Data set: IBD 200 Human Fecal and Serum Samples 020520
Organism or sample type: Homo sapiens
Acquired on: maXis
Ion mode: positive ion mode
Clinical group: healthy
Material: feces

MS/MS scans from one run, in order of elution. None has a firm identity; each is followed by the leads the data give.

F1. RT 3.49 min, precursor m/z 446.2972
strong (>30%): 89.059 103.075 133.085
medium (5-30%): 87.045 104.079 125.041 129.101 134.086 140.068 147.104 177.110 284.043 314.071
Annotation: Ion formula C19H44NO10+; adduct and structure open. A better scan would help confirm this. Confidence 0.98.
Assigned peaks: 87.045: C4H7O2+; 89.059: C4H9O2+; 103.075: C5H11O2+; 133.085: C6H13O3+

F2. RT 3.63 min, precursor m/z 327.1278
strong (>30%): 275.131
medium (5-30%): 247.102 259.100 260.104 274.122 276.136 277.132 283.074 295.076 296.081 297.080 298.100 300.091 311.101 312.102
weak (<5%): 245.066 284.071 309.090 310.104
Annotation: C19H20ClN2O+; most likely C19H19ClN2O as [M+H]+. No structure assigned.

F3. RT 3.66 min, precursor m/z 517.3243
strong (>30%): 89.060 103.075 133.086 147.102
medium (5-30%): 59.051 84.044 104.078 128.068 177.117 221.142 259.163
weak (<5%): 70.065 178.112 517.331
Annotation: [M+H]+ of C23H48O12; best candidate, uncertain: COCCOCCOCCOCCOCCOCCOCCOCCOCCOCCOCCO. Class: Organooxygen compounds. Confidence 0.68.
Ranked candidates for C23H48O12 [M+H]+: COCCOCCOCCOCCOCCOCCOCCOCCOCCOCCOCCO (68%); not listed (32%)
Assigned peaks: 89.060: C4H9O2+; 103.075: C5H11O2+; 133.086: C6H13O3+; 147.102: C7H15O3+

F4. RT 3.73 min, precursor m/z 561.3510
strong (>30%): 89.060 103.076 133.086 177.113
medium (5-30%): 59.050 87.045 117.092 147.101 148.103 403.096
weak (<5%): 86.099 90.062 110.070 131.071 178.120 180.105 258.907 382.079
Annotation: [M+H]+ of C25H52O13; best candidate, uncertain: COCCOCCOCCOCCOCCOCCOCCOCCOCCOCCOCCOCCO. Class: Organooxygen compounds. Confidence 0.62.
Ranked candidates for C25H52O13 [M+H]+: COCCOCCOCCOCCOCCOCCOCCOCCOCCOCCOCCOCCO (62%); not listed (38%)
Assigned peaks: 59.050: C3H7O+; 87.045: C4H7O2+; 89.060: C4H9O2+; 103.076: C5H11O2+; 131.071: C6H11O3+; 133.086: C6H13O3+; 177.113: C8H17O4+

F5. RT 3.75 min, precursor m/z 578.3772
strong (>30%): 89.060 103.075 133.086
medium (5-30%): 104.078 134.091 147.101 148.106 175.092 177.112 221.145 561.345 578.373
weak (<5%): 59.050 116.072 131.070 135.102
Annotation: [M+NH4]+ of C25H52O13; best candidate, uncertain: COCCOCCOCCOCCOCCOCCOCCOCCOCCOCCOCCOCCO. Class: Organooxygen compounds. Confidence 0.70.
Ranked candidates for C25H52O13 [M+NH4]+: COCCOCCOCCOCCOCCOCCOCCOCCOCCOCCOCCOCCO (70%); not listed (30%)
Assigned peaks: 59.050: C3H7O+; 89.060: C4H9O2+; 103.075: C5H11O2+; 133.086: C6H13O3+; 147.101: C7H15O3+; 578.373: precursor

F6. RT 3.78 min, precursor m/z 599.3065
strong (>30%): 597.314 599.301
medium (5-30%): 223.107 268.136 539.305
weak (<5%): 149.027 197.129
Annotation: Ion formula C25H52KO13+; adduct and structure open. This ion alone may not settle the call. Some main peaks are unassigned, so the spectrum may be mixed.

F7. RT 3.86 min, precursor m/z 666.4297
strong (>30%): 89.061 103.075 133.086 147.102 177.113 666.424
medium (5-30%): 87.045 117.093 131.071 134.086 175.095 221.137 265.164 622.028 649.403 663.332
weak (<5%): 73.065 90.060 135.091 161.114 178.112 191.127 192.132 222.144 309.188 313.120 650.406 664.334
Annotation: Likely COCCOCCOCCOCCOCCOCCOCCOCCOCCOCCOCCOCCOCCOCCO (C29H60O15, [M+NH4]+). Class: Organooxygen compounds. Confidence 0.70.
Ranked candidates for C29H60O15 [M+NH4]+: COCCOCCOCCOCCOCCOCCOCCOCCOCCOCCOCCOCCOCCOCCO (70%); not listed (30%)
Assigned peaks: 73.065: C4H9O+; 87.045: C4H7O2+; 89.061: C4H9O2+; 103.075: C5H11O2+ (piece *CCOCCOC); 131.071: C6H11O3+; 133.086: C6H13O3+; 147.102: C7H15O3+ (piece *CCOCCOCCOC); 177.113: C8H17O4+; 265.164: C12H25O6+; 649.403: C29H61O15+; 666.424: precursor

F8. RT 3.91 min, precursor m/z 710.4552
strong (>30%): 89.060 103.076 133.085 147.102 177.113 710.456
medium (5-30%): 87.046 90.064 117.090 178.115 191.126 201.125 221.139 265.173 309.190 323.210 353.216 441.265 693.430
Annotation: [M+NH4]+ of C31H64O16; best candidate, uncertain: COCCOCCOCCOCCOCCOCCOCCOCCOCCOCCOCCOCCOCCOCCOCCO. Class: Organooxygen compounds. Confidence 0.60.
Ranked candidates for C31H64O16 [M+NH4]+: COCCOCCOCCOCCOCCOCCOCCOCCOCCOCCOCCOCCOCCOCCOCCO (60%); not listed (40%)
Assigned peaks: 89.060: C4H9O2+; 103.076: C5H11O2+; 133.085: C6H13O3+; 147.102: C7H15O3+; 177.113: C8H17O4+; 221.139: C10H21O5+; 693.430: C31H65O16+; 710.456: precursor

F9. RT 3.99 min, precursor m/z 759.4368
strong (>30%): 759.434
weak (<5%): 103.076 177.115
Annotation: C33H68NaO17+; most likely C33H68O17 as [M+Na]+. No structure assigned. This ion alone may not settle the call. Confidence 0.88.
Assigned peaks: 103.076: C5H11O2+; 759.434: precursor

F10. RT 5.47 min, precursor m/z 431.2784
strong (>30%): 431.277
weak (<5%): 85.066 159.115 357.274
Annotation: Ion formula probably C24H40NaO5+. Confidence 0.55.
Assigned peaks: 85.066: C5H9O+; 431.277: precursor

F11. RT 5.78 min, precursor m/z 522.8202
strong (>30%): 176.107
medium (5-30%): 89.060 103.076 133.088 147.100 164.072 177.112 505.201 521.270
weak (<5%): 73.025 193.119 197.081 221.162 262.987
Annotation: Fragments with one fitting formula: 103.076 C5H11O2+, 89.060 C4H9O2+.

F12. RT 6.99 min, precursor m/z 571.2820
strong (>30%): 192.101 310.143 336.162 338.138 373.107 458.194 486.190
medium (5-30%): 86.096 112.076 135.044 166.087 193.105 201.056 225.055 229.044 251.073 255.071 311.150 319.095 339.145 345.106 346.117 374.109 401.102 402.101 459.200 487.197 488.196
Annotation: Ion formula C34H39N2O6+; adduct and structure open. Class: Benzodioxoles. Confidence 0.98.
Assigned peaks: 86.096: C5H12N+; 112.076: C6H10NO+; 135.044: C8H7O2+; 166.087: C9H12NO2+; 201.056: C12H9O3+; 225.055: C14H9O3+; 310.143: C16H22O6+•; 311.150: C16H23O6+; 336.162: C24H20N2+•; 338.138: C20H20NO4+; 346.117: C17H18N2O6+•; 373.107: C23H17O5+; 401.102: C24H17O6+

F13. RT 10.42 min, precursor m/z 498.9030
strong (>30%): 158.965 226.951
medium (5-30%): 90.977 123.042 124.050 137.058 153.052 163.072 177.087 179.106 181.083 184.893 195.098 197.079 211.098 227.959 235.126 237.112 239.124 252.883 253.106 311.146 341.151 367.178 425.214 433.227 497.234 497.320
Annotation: Reads as salt cluster ion (C7H7O14Na8+). Confidence 0.64.
